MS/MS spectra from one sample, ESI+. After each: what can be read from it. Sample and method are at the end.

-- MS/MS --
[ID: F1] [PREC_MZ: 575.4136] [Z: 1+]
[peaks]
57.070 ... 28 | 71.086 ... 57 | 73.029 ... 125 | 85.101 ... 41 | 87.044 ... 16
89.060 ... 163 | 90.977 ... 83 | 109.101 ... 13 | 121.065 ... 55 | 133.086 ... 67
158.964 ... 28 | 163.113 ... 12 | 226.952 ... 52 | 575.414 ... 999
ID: Tentatively CCCCCCCCCCCCCOCCOCCOCCOCCOCCOCCOCCOCCO or a related isomer (C29H60O9, [M+Na]+). Another ion of the same compound would help confirm this. Estimated probability 0.52. RT 4.8 min.
Fragment ions: m/z 575.414 C29H60NaO9+ (precursor); m/z 133.086 C6H13O3+; m/z 121.065 C8H9O+; m/z 109.101 C8H13+; m/z 89.060 C4H9O2+; m/z 87.044 C4H7O2+; m/z 85.101 C6H13+; m/z 73.029 C3H5O2+; m/z 71.086 C5H11+; m/z 57.070 C4H9+

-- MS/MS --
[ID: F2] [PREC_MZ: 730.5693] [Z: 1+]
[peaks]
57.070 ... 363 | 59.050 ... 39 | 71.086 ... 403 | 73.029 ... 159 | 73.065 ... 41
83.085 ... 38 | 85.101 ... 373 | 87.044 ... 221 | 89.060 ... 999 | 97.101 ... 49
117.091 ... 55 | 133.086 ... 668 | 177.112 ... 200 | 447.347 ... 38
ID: Tentatively CCCCCCCCCCCCCCCOCCOCCOCCOCCOCCOCCOCCOCCOCCOCCOCCO or a related isomer (C37H76O12, [M+NH4]+). Estimated probability 0.50. RT 4.8 min.
Candidates for C37H76O12 [M+NH4]+, with the chance of each: CCCCCCCCCCCCCCCOCCOCCOCCOCCOCCOCCOCCOCCOCCOCCOCCO 0.50; none of these 0.50
Fragment ions: m/z 177.112 C8H17O4+; m/z 133.086 C6H13O3+; m/z 117.091 C6H13O2+; m/z 97.101 C7H13+; m/z 89.060 C4H9O2+; m/z 87.044 C4H7O2+; m/z 85.101 C6H13+; m/z 73.065 C4H9O+; m/z 73.029 C3H5O2+; m/z 71.086 C5H11+; m/z 57.070 C4H9+

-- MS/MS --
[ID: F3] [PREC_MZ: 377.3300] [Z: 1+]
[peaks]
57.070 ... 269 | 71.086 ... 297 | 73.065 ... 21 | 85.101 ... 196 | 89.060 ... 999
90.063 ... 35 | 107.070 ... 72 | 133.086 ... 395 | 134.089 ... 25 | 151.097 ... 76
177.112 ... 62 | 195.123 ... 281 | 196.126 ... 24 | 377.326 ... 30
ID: Fragments with one fitting formula: 107.070 C4H11O3+, 89.060 C4H9O2+, 85.101 C6H13+, 71.086 C5H11+, 57.070 C4H9+. Often a marker: 89.060 (polyethylene glycol unit); isomers are possible. RT 4.8 min.

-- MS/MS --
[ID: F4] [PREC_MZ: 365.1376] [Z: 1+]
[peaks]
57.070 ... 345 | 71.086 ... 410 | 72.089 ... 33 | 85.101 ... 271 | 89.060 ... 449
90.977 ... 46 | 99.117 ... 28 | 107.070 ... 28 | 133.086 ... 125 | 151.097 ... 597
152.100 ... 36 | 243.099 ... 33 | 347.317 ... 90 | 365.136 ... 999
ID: Ion formula probably C20H22NaO5+. Estimated probability 0.66. RT 4.8 min.
Fragment ions: m/z 365.136 C20H22NaO5+ (precursor); m/z 243.099 C13H16NaO3+ (loss of C7H6O2); m/z 151.097 C6H15O4+; m/z 107.070 C4H11O3+; m/z 99.117 C7H15+; m/z 85.101 C6H13+; m/z 71.086 C5H11+; m/z 57.070 C4H9+

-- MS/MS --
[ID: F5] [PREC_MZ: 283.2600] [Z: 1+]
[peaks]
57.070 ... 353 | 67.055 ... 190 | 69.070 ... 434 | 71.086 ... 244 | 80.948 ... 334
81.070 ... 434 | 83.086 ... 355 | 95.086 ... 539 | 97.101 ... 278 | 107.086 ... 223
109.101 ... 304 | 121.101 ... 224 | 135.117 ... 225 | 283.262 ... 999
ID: Fragments with one fitting formula: 83.086 C6H11+, 81.070 C6H9+, 71.086 C5H11+, 69.070 C5H9+, 67.055 C5H7+, 57.070 C4H9+. RT 4.8 min.

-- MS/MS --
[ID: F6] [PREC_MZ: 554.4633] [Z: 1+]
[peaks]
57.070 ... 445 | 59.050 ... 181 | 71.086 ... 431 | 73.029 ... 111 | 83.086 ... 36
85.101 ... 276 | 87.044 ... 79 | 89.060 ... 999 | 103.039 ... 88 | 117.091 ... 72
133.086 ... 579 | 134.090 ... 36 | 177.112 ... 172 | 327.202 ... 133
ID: Tentatively CCCCCCCCCCCCCCCOCCOCCOCCOCCOCCOCCOCCO or a related isomer (C29H60O8, [M+NH4]+). Estimated probability 0.63. RT 4.9 min.
Candidates for C29H60O8 [M+NH4]+, with the chance of each: CCCCCCCCCCCCCCCOCCOCCOCCOCCOCCOCCOCCO 0.63; none of these 0.37
Fragment ions: m/z 327.202 C14H31O8+; m/z 117.091 C6H13O2+; m/z 103.039 C4H7O3+; m/z 87.044 C4H7O2+; m/z 85.101 C6H13+; m/z 73.029 C3H5O2+; m/z 71.086 C5H11+; m/z 59.050 C3H7O+; m/z 57.070 C4H9+

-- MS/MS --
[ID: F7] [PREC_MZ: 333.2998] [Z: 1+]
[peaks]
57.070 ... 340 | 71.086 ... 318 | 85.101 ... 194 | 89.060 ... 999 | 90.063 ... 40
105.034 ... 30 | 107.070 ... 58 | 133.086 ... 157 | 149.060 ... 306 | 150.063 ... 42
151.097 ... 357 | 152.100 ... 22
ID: Tentatively 2-[2-(2-tridecoxyethoxy)ethoxy]ethanol, CCCCCCCCCCCCCOCCOCCOCCO or a related isomer (C19H40O4, [M+H]+). Estimated probability 0.65. RT 4.8 min.
Candidates for C19H40O4 [M+H]+, with the chance of each: 2-[2-(2-tridecoxyethoxy)ethoxy]ethanol, CCCCCCCCCCCCCOCCOCCOCCO 0.65; 2-[2-[2-(11-methyldodecoxy)ethoxy]ethoxy]ethanol, CC(C)CCCCCCCCCCOCCOCCOCCO 0.04; none of these 0.31
Fragment ions: m/z 151.097 C6H15O4+ (loss of C13H26); m/z 107.070 C4H11O3+; m/z 85.101 C6H13+; m/z 71.086 C5H11+; m/z 57.070 C4H9+

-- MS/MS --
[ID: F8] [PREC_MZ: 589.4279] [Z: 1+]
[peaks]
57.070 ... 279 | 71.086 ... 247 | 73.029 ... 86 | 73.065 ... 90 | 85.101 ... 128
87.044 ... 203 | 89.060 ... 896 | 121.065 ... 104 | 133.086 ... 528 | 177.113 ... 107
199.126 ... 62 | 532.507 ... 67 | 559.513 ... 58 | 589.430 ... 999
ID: Ion formula probably C30H62NaO9+. Another ion of the same compound would help confirm this. Estimated probability 0.74. RT 4.8 min.
Fragment ions: m/z 589.430 C30H62NaO9+ (precursor); m/z 177.113 C8H17O4+; m/z 133.086 C6H13O3+; m/z 121.065 C8H9O+; m/z 89.060 C4H9O2+; m/z 87.044 C4H7O2+; m/z 85.101 C6H13+; m/z 73.065 C4H9O+; m/z 73.029 C3H5O2+; m/z 71.086 C5H11+; m/z 57.070 C4H9+

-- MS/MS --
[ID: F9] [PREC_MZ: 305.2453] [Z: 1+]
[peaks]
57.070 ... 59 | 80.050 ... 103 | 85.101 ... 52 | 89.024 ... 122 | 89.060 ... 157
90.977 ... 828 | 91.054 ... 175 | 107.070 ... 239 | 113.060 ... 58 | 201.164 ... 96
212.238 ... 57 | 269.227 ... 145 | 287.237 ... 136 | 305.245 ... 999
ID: The ion is C18H34NaO2+. Another ion of the same compound would help confirm this. RT 4.8 min.

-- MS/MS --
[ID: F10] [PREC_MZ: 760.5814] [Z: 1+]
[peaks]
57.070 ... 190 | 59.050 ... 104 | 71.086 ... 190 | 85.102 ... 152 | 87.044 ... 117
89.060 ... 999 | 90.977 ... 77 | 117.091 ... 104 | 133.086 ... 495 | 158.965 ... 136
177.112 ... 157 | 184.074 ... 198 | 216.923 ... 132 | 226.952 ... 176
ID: Tentatively CCCCCCCCCCCCCCOCCOCCOCCOCCOCCOCCOCCOCCOCCOCCOCCOCCO or a related isomer (C38H78O13, [M+NH4]+). Estimated probability 0.60. RT 4.9 min.
Candidates for C38H78O13 [M+NH4]+, with the chance of each: CCCCCCCCCCCCCCOCCOCCOCCOCCOCCOCCOCCOCCOCCOCCOCCOCCO 0.60; none of these 0.40
Fragment ions: m/z 184.074 C9H12O4+•; m/z 177.112 C8H17O4+; m/z 133.086 C6H13O3+; m/z 117.091 C6H13O2+; m/z 89.060 C4H9O2+; m/z 87.044 C4H7O2+; m/z 85.102 C6H13+; m/z 71.086 C5H11+; m/z 59.050 C3H7O+; m/z 57.070 C4H9+

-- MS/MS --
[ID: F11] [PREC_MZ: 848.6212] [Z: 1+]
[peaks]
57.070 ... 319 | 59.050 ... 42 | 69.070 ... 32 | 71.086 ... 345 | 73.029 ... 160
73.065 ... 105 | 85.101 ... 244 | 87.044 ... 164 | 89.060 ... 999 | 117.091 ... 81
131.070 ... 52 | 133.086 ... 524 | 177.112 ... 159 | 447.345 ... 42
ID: Fragments with one fitting formula: 89.060 C4H9O2+, 87.044 C4H7O2+, 85.101 C6H13+, 73.065 C4H9O+, 73.029 C3H5O2+, 71.086 C5H11+, 57.070 C4H9+. Often a marker: 89.060 (polyethylene glycol unit); isomers are possible. RT 4.7 min.

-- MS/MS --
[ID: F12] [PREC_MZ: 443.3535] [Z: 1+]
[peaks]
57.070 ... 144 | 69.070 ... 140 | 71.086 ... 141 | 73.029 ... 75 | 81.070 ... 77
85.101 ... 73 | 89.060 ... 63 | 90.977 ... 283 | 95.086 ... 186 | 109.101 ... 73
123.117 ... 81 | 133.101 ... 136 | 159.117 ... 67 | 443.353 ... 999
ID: Ion formula probably C29H47O3+. A better scan would help confirm this. Estimated probability 0.77. RT 4.9 min.
Fragment ions: m/z 443.353 C29H47O3+ (precursor); m/z 159.117 C12H15+; m/z 133.101 C10H13+; m/z 123.117 C9H15+; m/z 109.101 C8H13+; m/z 95.086 C7H11+; m/z 85.101 C6H13+; m/z 81.070 C6H9+; m/z 73.029 C3H5O2+; m/z 71.086 C5H11+; m/z 69.070 C5H9+; m/z 57.070 C4H9+

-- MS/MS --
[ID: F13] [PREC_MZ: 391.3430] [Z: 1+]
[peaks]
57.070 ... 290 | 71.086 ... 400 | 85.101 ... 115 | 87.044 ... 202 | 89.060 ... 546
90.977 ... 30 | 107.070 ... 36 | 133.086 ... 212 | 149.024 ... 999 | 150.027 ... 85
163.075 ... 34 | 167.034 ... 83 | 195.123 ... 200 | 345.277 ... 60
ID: C22H47O5+; most likely C22H46O5 as [M+H]+. No structure assigned. Estimated probability 0.96. RT 4.9 min.
Candidates for C22H46O5 [M+H]+, with the chance of each: 2-[2-[2-(2-tetradecoxyethoxy)ethoxy]ethoxy]ethanol, CCCCCCCCCCCCCCOCCOCCOCCOCCO 0.46; none of these 0.54
Fragment ions: m/z 195.123 C8H19O5+ (loss of C14H28); m/z 87.044 C4H7O2+; m/z 85.101 C6H13+; m/z 71.086 C5H11+; m/z 57.070 C4H9+

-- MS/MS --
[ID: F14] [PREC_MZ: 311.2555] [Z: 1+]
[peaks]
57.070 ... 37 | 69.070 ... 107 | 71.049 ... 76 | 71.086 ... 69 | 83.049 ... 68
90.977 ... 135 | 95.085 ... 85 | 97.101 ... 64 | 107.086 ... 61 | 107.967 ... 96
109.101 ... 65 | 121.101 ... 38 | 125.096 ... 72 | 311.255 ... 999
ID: C17H36NaO3+; most likely C17H36O3 as [M+Na]+. No structure assigned. Another ion of the same compound would help confirm this. Estimated probability 0.86. RT 4.9 min.
Fragment ions: m/z 311.255 C17H36NaO3+ (precursor); m/z 125.096 C8H13O+ (loss of C9H23NaO2); m/z 121.101 C9H13+ (loss of C8H23NaO3); m/z 109.101 C8H13+; m/z 107.086 C8H11+; m/z 97.101 C7H13+; m/z 95.085 C7H11+; m/z 83.049 C5H7O+; m/z 71.086 C5H11+; m/z 71.049 C4H7O+; m/z 69.070 C5H9+; m/z 57.070 C4H9+

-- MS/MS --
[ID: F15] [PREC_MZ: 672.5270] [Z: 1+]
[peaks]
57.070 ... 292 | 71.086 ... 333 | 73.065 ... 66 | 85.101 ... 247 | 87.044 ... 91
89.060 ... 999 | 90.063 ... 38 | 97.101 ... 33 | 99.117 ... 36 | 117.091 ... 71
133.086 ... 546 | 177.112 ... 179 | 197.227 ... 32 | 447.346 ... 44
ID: Tentatively CCCCCCCCCCCCCCOCCOCCOCCOCCOCCOCCOCCOCCOCCOCCO or a related isomer (C34H70O11, [M+NH4]+). Likely class: Organooxygen compounds. Estimated probability 0.59. RT 4.9 min.
Candidates for C34H70O11 [M+NH4]+, with the chance of each: CCCCCCCCCCCCCCOCCOCCOCCOCCOCCOCCOCCOCCOCCOCCO 0.59; none of these 0.41
Fragment ions: m/z 177.112 C8H17O4+; m/z 133.086 C6H13O3+; m/z 117.091 C6H13O2+; m/z 89.060 C4H9O2+; m/z 87.044 C4H7O2+; m/z 85.101 C6H13+; m/z 73.065 C4H9O+; m/z 71.086 C5H11+; m/z 57.070 C4H9+

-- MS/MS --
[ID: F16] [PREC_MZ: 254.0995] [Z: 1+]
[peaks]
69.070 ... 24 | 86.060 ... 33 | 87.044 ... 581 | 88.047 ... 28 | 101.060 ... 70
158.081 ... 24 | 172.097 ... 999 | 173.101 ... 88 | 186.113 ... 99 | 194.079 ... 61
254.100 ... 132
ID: [M+Na]+ of C10H17NO5; best candidate, uncertain: 2-[acetyl(2-acetyloxyethyl)amino]ethyl acetate, CC(=O)OCCN(CCOC(C)=O)C(C)=O. Estimated probability 0.65. RT 4.8 min.
Candidates for C10H17NO5 [M+Na]+, with the chance of each: 2-[acetyl(2-acetyloxyethyl)amino]ethyl acetate, CC(=O)OCCN(CCOC(C)=O)C(C)=O 0.65; none of these 0.35
Fragment ions: m/z 254.100 C10H17NNaO5+ (precursor); m/z 194.079 C8H13NNaO3+ (loss of C2H4O2); m/z 186.113 C9H16NO3+ (loss of CHNaO2); m/z 172.097 C8H14NO3+ (loss of C2H3NaO2); m/z 101.060 C5H9O2+ (loss of C5H8NNaO3); m/z 87.044 C4H7O2+ (loss of C6H10NNaO3)

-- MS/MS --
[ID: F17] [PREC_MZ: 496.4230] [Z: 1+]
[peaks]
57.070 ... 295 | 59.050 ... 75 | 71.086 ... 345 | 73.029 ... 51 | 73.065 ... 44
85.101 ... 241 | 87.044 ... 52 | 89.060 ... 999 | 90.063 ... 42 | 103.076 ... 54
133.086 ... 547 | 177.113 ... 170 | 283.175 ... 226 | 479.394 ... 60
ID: Tentatively 3,6,9,12,15,18-Hexaoxadotriacontan-1-ol, CCCCCCCCCCCCCCOCCOCCOCCOCCOCCOCCO or a related isomer (C26H54O7, [M+NH4]+). Estimated probability 0.58. RT 4.9 min.
Candidates for C26H54O7 [M+NH4]+, with the chance of each: 3,6,9,12,15,18-Hexaoxadotriacontan-1-ol, CCCCCCCCCCCCCCOCCOCCOCCOCCOCCOCCO 0.58; none of these 0.42
Fragment ions: m/z 479.394 C26H55O7+ (loss of NH3); m/z 283.175 C12H27O7+; m/z 103.076 C5H11O2+; m/z 87.044 C4H7O2+; m/z 85.101 C6H13+; m/z 73.065 C4H9O+; m/z 73.029 C3H5O2+; m/z 71.086 C5H11+; m/z 59.050 C3H7O+; m/z 57.070 C4H9+

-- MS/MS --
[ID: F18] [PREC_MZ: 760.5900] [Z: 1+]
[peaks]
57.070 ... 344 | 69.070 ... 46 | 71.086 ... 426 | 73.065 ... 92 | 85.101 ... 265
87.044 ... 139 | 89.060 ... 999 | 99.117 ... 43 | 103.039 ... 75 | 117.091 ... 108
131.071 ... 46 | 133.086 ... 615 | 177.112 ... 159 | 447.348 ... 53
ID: Fragments with one fitting formula: 103.039 C4H7O3+, 89.060 C4H9O2+, 87.044 C4H7O2+, 85.101 C6H13+, 73.065 C4H9O+, 71.086 C5H11+, 57.070 C4H9+. Often a marker: 89.060 (polyethylene glycol unit); isomers are possible. RT 4.7 min.

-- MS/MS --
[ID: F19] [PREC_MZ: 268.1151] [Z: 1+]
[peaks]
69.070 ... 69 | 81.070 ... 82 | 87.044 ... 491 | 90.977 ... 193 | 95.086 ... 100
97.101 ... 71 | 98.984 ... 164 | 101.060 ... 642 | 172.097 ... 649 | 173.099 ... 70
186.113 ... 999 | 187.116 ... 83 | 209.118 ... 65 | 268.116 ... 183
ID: Fragments with one fitting formula: 172.097 C8H14NO3+, 101.060 C5H9O2+, 97.101 C7H13+, 95.086 C7H11+, 87.044 C4H7O2+, 81.070 C6H9+, 69.070 C5H9+. RT 4.9 min.

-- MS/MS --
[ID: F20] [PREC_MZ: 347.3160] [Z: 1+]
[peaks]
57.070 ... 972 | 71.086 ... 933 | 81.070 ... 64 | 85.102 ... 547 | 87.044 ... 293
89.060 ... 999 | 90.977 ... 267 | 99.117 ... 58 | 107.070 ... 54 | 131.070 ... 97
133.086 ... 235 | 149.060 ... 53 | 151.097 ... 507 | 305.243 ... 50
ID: Tentatively 2-[2-(2-tetradecoxyethoxy)ethoxy]ethanol, CCCCCCCCCCCCCCOCCOCCOCCO or a related isomer (C20H42O4, [M+H]+). Estimated probability 0.69. RT 4.8 min.
Candidates for C20H42O4 [M+H]+, with the chance of each: 2-[2-(2-tetradecoxyethoxy)ethoxy]ethanol, CCCCCCCCCCCCCCOCCOCCOCCO 0.69; none of these 0.31
Fragment ions: m/z 151.097 C6H15O4+ (loss of C14H28); m/z 131.070 C6H11O3+; m/z 107.070 C4H11O3+; m/z 99.117 C7H15+; m/z 87.044 C4H7O2+; m/z 85.102 C6H13+; m/z 81.070 C6H9+; m/z 71.086 C5H11+; m/z 57.070 C4H9+

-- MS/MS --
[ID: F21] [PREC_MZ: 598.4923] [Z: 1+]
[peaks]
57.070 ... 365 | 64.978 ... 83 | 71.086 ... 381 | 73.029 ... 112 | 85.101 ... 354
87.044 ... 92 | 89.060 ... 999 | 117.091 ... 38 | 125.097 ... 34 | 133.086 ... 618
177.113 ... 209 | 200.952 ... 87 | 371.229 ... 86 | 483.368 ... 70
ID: Tentatively CCCCCCCCCCCCCCCOCCOCCOCCOCCOCCOCCOCCOCCO or a related isomer (C31H64O9, [M+NH4]+). Likely class: Organooxygen compounds. Estimated probability 0.64. RT 4.9 min.
Candidates for C31H64O9 [M+NH4]+, with the chance of each: CCCCCCCCCCCCCCCOCCOCCOCCOCCOCCOCCOCCOCCO 0.64; none of these 0.36
Fragment ions: m/z 371.229 C16H35O9+; m/z 87.044 C4H7O2+; m/z 85.101 C6H13+; m/z 73.029 C3H5O2+; m/z 71.086 C5H11+; m/z 57.070 C4H9+

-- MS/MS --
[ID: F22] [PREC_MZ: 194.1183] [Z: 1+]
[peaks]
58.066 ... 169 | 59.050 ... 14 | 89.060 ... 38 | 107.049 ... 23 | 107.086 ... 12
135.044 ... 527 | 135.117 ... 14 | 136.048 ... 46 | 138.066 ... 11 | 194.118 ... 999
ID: Tentatively (4-carboxyphenyl)methyl-trimethylazanium, C[N+](C)(C)Cc1ccc(C(=O)O)cc1 or a related isomer (C11H16NO2, [M]+). Estimated probability 0.52. RT 4.8 min.
Candidates for C11H16NO2 [M]+, with the chance of each: (4-carboxyphenyl)methyl-trimethylazanium, C[N+](C)(C)Cc1ccc(C(=O)O)cc1 0.39; (3-carboxyphenyl)methyl-trimethylazanium, C[N+](C)(C)Cc1cccc(C(=O)O)c1 0.06; none of these 0.55
Fragment ions: m/z 194.118 C11H16NO2+ (precursor); m/z 135.044 C8H7O2+ (loss of C3H9N); m/z 107.049 C7H7O+ (loss of C4H9NO); m/z 58.066 C3H8N+ (loss of C8H8O2)

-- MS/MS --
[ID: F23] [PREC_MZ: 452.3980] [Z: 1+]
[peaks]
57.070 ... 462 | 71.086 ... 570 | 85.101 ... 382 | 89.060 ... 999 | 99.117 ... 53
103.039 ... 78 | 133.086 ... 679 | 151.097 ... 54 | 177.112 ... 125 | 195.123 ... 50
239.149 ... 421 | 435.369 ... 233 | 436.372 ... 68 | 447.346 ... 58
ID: Fragments with one fitting formula: 103.039 C4H7O3+, 99.117 C7H15+, 89.060 C4H9O2+, 85.101 C6H13+, 71.086 C5H11+, 57.070 C4H9+. Often a marker: 89.060 (polyethylene glycol unit); isomers are possible. RT 4.8 min.

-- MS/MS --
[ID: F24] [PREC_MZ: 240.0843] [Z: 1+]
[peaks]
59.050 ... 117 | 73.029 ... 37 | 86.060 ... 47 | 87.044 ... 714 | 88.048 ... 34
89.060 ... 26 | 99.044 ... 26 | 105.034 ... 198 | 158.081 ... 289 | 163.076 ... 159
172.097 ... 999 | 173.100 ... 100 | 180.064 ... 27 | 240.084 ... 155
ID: C9H15NNaO5+; most likely C9H15NO5 as [M+Na]+. No structure assigned. Another ion of the same compound would help confirm this. Estimated probability 0.73. RT 4.8 min.
Fragment ions: m/z 240.084 C9H15NNaO5+ (precursor); m/z 172.097 C8H14NO3+ (loss of CHNaO2); m/z 158.081 C7H12NO3+ (loss of C2H3NaO2); m/z 105.034 C7H5O+ (loss of C2H10NNaO4); m/z 87.044 C4H7O2+ (loss of C5H8NNaO3); m/z 86.060 C4H8NO+ (loss of C5H7NaO4); m/z 59.050 C3H7O+ (loss of C6H8NNaO4)

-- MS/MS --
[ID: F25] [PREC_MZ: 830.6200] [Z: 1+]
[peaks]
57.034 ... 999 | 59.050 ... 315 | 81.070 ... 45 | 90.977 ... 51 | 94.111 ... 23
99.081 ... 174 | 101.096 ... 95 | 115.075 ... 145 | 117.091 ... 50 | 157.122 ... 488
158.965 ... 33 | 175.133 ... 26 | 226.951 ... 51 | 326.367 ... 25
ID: C42H88NO14+; most likely C42H84O14 as [M+NH4]+. No structure assigned. Estimated probability 0.83. RT 4.9 min.
Candidates for C42H84O14 [M+NH4]+, with the chance of each: C=CCOC(C)COC(C)COC(C)COC(C)COC(C)COC(C)COC(C)COC(C)COC(C)COC(C)COC(C)COC(C)COC(C)CO (in silico) 0.15; C=CCOCC(C)OCC(C)OCC(C)OCC(C)OCC(C)OCC(C)OCC(C)OCC(C)OCC(C)OCC(C)OCC(C)OCC(C)OCC(C)O (in silico) 0.06; none of these 0.79
Fragment ions: m/z 157.122 C9H17O2+; m/z 117.091 C6H13O2+; m/z 115.075 C6H11O2+; m/z 101.096 C6H13O+; m/z 99.081 C6H11O+; m/z 81.070 C6H9+; m/z 59.050 C3H7O+; m/z 57.034 C3H5O+

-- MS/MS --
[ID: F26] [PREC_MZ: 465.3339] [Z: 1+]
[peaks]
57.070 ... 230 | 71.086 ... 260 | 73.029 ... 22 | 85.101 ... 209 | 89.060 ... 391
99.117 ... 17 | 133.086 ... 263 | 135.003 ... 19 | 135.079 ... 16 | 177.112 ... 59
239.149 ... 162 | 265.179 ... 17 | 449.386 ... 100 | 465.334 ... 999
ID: Ion formula probably C29H46NaO3+. Another ion of the same compound would help confirm this. Estimated probability 0.71. RT 4.9 min.
Fragment ions: m/z 465.334 C29H46NaO3+ (precursor); m/z 99.117 C7H15+; m/z 85.101 C6H13+; m/z 73.029 C3H5O2+; m/z 71.086 C5H11+; m/z 57.070 C4H9+

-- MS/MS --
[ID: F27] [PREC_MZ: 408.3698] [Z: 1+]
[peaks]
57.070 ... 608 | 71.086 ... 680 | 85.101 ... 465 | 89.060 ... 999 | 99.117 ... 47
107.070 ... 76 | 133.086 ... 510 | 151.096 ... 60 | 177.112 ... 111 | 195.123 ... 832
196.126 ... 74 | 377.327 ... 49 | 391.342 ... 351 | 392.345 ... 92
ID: Tentatively 2-[2-[2-(2-tetradecoxyethoxy)ethoxy]ethoxy]ethanol, CCCCCCCCCCCCCCOCCOCCOCCOCCO or a related isomer (C22H46O5, [M+NH4]+). Likely class: Organooxygen compounds. Estimated probability 0.69. RT 4.8 min.
Candidates for C22H46O5 [M+NH4]+, with the chance of each: 2-[2-[2-(2-tetradecoxyethoxy)ethoxy]ethoxy]ethanol, CCCCCCCCCCCCCCOCCOCCOCCOCCO 0.69; none of these 0.31
Fragment ions: m/z 391.342 C22H47O5+ (loss of NH3); m/z 377.327 C21H45O5+ (loss of CH5N); m/z 195.123 C8H19O5+; m/z 151.096 C6H15O4+; m/z 107.070 C4H11O3+; m/z 99.117 C7H15+; m/z 85.101 C6H13+; m/z 71.086 C5H11+; m/z 57.070 C4H9+

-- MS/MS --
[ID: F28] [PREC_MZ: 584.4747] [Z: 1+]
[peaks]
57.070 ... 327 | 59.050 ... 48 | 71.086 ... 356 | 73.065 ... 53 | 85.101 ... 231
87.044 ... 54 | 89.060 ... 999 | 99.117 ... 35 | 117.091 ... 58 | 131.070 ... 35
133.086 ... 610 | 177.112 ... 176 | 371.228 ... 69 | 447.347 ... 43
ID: Tentatively CCCCCCCCCCCCCCOCCOCCOCCOCCOCCOCCOCCOCCO or a related isomer (C30H62O9, [M+NH4]+). Estimated probability 0.51. RT 4.9 min.
Candidates for C30H62O9 [M+NH4]+, with the chance of each: CCCCCCCCCCCCCCOCCOCCOCCOCCOCCOCCOCCOCCO 0.51; none of these 0.49
Fragment ions: m/z 371.228 C16H35O9+; m/z 177.112 C8H17O4+; m/z 133.086 C6H13O3+; m/z 117.091 C6H13O2+; m/z 89.060 C4H9O2+; m/z 87.044 C4H7O2+; m/z 85.101 C6H13+; m/z 73.065 C4H9O+; m/z 71.086 C5H11+; m/z 59.050 C3H7O+; m/z 57.070 C4H9+

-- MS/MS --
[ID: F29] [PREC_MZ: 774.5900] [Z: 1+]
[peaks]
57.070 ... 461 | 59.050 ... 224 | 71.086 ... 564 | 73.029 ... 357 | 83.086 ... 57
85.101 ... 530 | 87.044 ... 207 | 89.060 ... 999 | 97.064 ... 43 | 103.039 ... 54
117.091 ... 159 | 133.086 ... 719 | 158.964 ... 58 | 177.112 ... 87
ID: C39H84NO13+; most likely C39H80O13 as [M+NH4]+. No structure assigned. Estimated probability 0.79. RT 4.9 min.
Candidates for C39H80O13 [M+NH4]+, with the chance of each: CCCCCCCCCCCCCCCOCCOCCOCCOCCOCCOCCOCCOCCOCCOCCOCCOCCO 0.08; CCCCCCCCCCCCCOCC(C)OCC(C)OCCOCCOCCOCCOCCOCCOCCOCCOCCOCCO (in silico) 0.03; CCCCCCCCCCCCOCC(C)OCC(C)OCC(C)OCCOCCOCCOCCOCCOCCOCCOCCOCCO (in silico) 0.03; none of these 0.86
Fragment ions: m/z 177.112 C8H17O4+; m/z 133.086 C6H13O3+; m/z 117.091 C6H13O2+; m/z 103.039 C4H7O3+; m/z 97.064 C6H9O+; m/z 89.060 C4H9O2+; m/z 87.044 C4H7O2+; m/z 85.101 C6H13+; m/z 83.086 C6H11+; m/z 73.029 C3H5O2+; m/z 71.086 C5H11+; m/z 59.050 C3H7O+; m/z 57.070 C4H9+

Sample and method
Species: Homo sapiens
MS platform: Q Exactive
This injection: time: day 2; material: oral cavity swab; method: C18 reverse phase, positive ESI, Q Exactive; extract: ethanol-water (9:1)
Keywords: SEED, untargeted metabolomics, fecal
